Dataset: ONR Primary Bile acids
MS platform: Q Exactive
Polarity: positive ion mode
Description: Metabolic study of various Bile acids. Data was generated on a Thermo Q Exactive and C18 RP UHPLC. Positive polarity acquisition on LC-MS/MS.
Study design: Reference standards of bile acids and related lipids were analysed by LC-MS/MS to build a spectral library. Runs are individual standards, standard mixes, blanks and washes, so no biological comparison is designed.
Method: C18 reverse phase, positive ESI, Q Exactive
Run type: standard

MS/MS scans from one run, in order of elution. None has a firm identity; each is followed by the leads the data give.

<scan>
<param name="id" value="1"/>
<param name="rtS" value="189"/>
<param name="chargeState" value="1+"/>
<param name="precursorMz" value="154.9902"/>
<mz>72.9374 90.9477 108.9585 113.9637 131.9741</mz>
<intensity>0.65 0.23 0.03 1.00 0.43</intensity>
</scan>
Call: Reads as inorganic or metal-containing ion. Estimated probability 0.80.

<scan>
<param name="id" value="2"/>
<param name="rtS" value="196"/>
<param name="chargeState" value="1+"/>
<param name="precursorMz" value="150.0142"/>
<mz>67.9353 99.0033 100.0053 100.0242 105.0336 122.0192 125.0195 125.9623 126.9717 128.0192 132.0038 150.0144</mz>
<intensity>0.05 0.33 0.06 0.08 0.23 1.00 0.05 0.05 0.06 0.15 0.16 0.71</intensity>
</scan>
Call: Likely magnesium adduct ion: MgC4H7O3Na+. Estimated probability 0.51.

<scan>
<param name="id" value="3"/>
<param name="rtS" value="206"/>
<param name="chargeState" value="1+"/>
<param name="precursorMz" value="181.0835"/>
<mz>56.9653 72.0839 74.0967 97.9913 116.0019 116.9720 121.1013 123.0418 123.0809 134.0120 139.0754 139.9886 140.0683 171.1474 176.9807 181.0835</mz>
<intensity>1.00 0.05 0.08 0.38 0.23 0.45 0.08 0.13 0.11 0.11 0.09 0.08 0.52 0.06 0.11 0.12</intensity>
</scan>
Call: Tentative composition C8H14NaO3+. This spectrum alone may not be enough to confirm it. Some main peaks are unassigned, so the spectrum may be mixed.

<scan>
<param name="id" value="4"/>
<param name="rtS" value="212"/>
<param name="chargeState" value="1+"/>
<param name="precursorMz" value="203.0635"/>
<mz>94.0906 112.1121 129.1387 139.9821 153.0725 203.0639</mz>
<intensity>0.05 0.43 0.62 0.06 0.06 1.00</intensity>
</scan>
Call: Tentative composition C11H11N2S+. Some main peaks are unassigned, so the spectrum may be mixed.

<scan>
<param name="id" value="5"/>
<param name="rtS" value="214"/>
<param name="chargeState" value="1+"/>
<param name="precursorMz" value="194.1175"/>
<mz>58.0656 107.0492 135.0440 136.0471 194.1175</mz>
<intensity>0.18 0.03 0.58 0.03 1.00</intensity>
<assignment>"C3H8N+" "C7H7O+ (C4H9NO lost)" "C8H7O2+ (C3H9N lost)" "" "C11H16NO2+ (precursor)"</assignment>
</scan>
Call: Tentatively (4-carboxyphenyl)methyl-trimethylazanium, C[N+](C)(C)Cc1ccc(C(=O)O)cc1 (C11H16NO2, [M]+). Estimated probability 0.58.
Chance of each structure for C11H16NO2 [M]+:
  (4-carboxyphenyl)methyl-trimethylazanium, C[N+](C)(C)Cc1ccc(C(=O)O)cc1, p=0.58
  (3-carboxyphenyl)methyl-trimethylazanium, C[N+](C)(C)Cc1cccc(C(=O)O)c1, p=0.06
  other, p=0.36

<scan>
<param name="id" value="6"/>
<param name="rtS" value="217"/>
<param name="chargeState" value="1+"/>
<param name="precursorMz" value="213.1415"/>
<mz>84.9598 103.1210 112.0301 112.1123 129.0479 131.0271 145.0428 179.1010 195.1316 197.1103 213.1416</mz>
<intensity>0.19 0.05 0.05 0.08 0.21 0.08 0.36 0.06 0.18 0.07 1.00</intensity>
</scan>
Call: Losses from the precursor: H2O to 195.1316.

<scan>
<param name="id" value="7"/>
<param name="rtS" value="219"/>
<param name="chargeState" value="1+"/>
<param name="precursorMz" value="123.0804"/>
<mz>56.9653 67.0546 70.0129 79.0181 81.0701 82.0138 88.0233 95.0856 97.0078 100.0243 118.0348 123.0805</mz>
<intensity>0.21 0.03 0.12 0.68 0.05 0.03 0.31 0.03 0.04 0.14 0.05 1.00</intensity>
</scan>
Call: Ion C8H11O+, likely [M+H]+ of C8H10O; structure open.

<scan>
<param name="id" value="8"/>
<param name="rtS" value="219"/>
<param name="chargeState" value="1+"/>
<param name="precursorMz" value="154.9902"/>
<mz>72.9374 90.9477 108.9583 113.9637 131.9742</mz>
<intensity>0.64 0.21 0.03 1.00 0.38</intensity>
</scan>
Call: Reads as inorganic or metal-containing ion. Estimated probability 0.80.

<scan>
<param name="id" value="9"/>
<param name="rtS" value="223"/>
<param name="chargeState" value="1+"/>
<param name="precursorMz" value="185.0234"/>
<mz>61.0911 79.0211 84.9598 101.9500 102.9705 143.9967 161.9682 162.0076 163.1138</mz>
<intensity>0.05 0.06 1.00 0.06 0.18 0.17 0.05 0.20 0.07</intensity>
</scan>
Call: Reads as inorganic or metal-containing ion. Estimated probability 0.80.

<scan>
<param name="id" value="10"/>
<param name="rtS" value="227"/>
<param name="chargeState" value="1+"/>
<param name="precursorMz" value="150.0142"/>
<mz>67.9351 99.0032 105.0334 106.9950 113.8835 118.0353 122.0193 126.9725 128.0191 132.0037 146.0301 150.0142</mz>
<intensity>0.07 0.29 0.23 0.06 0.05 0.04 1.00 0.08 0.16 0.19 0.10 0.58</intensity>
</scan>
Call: Likely magnesium adduct ion: MgC4H7O3Na+. Estimated probability 0.51.

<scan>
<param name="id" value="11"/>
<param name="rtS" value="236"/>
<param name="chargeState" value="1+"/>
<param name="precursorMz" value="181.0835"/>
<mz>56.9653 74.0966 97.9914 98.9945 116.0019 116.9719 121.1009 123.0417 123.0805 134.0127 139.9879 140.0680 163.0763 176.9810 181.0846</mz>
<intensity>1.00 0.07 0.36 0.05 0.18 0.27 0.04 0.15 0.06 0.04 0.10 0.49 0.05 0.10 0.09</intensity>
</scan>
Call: Tentative composition C8H14NaO3+. This spectrum alone may not be enough to confirm it. Some main peaks are unassigned, so the spectrum may be mixed.

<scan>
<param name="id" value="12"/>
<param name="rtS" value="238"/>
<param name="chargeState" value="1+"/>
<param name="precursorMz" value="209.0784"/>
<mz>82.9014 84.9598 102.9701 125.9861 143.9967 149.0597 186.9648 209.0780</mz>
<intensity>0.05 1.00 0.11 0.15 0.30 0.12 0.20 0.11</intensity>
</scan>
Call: Composition C9H14NaO4+; not identified further. This ion alone may not settle the call. Some main peaks are unassigned, so the spectrum may be mixed.

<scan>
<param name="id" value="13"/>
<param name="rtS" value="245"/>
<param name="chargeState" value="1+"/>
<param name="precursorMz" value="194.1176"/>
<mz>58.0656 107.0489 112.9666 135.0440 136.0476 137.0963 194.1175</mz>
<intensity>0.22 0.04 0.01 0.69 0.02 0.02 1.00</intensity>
<assignment>"C3H8N+" "C7H7O+ (C4H9NO lost)" "" "C8H7O2+ (C3H9N lost)" "" "" "C11H16NO2+ (precursor)"</assignment>
</scan>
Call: Tentatively (4-carboxyphenyl)methyl-trimethylazanium, C[N+](C)(C)Cc1ccc(C(=O)O)cc1 (C11H16NO2, [M]+). Estimated probability 0.58.
Chance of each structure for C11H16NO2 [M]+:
  (4-carboxyphenyl)methyl-trimethylazanium, C[N+](C)(C)Cc1ccc(C(=O)O)cc1, p=0.58
  (3-carboxyphenyl)methyl-trimethylazanium, C[N+](C)(C)Cc1cccc(C(=O)O)c1, p=0.06
  other, p=0.36

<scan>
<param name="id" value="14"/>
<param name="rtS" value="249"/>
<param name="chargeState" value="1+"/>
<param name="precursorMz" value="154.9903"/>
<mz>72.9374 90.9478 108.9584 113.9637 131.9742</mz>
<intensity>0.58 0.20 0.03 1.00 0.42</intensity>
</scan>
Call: Reads as inorganic or metal-containing ion. Estimated probability 0.80.

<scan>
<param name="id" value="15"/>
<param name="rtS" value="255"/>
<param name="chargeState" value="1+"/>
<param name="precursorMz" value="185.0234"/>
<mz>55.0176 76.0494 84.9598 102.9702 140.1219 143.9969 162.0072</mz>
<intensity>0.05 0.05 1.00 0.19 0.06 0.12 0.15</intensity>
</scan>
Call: Likely calcium adduct ion: CaC5H9N2O3+. Estimated probability 0.93.
